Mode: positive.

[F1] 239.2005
(55.0550 335) C4H7+, (57.0703 520) C4H9+, (69.0700 649) C5H9+, (81.0707 408) C6H9+, (83.0862 486) C6H11+, (85.0284 602) C4H5O2+, (90.9765 672), (95.0853 471) C7H11+, (97.1021 410) C7H13+, (239.1998 999) precursor
Interpretation: Composition C15H27O2+; not identified further. RT 319 s.

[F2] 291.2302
(57.0705 179) C4H9+, (81.0704 366) C6H9+, (85.0648 999) C5H9O+, (95.0862 170) C7H11+, (109.1015 190) C8H13+, (135.1176 191) C10H15+, (149.1336 172) C11H17+, (199.1504 202), (255.2103 682) C19H27+, (273.2243 607)
Interpretation: Best ion formula, uncertain: C19H31O2+. May be an in-source fragment. RT 319 s.

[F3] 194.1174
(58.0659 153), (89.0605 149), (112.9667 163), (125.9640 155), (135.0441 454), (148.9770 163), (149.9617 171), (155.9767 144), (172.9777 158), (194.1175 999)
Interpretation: C11H16NO2+; most likely C11H15NO2 as [M+H]+. No structure assigned. RT 320 s.

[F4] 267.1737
(69.0700 330) C5H9+, (73.0286 990), (81.0699 366) C6H9+, (83.0855 338) C6H11+, (95.0854 400) C7H11+, (98.9840 691) H4O4P+, (155.0853 350), (225.1270 999) C9H22O4P+, (228.2322 844), (267.1741 539) precursor
Interpretation: Tentatively Tributyl phosphate, CCCCOP(=O)(OCCCC)OCCCC (C12H27O4P, [M+H]+). This scan alone may not settle the call. RT 320 s.
Ranked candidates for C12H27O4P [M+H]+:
Tributyl phosphate, CCCCOP(=O)(OCCCC)OCCCC 53%
Triisobutyl phosphate, CC(C)COP(=O)(OCC(C)C)OCC(C)C 4%
none of these 43%

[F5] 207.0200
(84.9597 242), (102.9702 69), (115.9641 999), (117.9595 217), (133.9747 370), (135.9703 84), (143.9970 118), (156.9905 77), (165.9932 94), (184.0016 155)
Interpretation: Likely inorganic or metal-containing ion. RT 321 s.

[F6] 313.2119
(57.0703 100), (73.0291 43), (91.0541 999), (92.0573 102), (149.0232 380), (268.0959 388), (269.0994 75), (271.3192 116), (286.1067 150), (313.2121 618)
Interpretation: Unknown. RT 321 s.

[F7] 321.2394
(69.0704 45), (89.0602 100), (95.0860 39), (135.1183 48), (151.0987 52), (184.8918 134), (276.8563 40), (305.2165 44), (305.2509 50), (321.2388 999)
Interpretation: Unassigned. RT 322 s.

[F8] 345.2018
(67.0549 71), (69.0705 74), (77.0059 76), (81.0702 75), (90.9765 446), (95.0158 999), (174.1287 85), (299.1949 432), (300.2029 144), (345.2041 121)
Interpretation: Best ion formula, uncertain: C19H30NaO4+. Another ion of the same compound would help confirm this. Some main peaks are unassigned, so the spectrum may be mixed. RT 322 s.

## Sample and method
Mass spectrometer: Q Exactive
Study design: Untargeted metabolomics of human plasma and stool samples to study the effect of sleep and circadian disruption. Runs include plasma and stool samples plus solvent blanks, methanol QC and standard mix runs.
Method: C18 RP-UHPLC, positive mode, Q Exactive
Run type: blank
Study: ONR HumanStudy
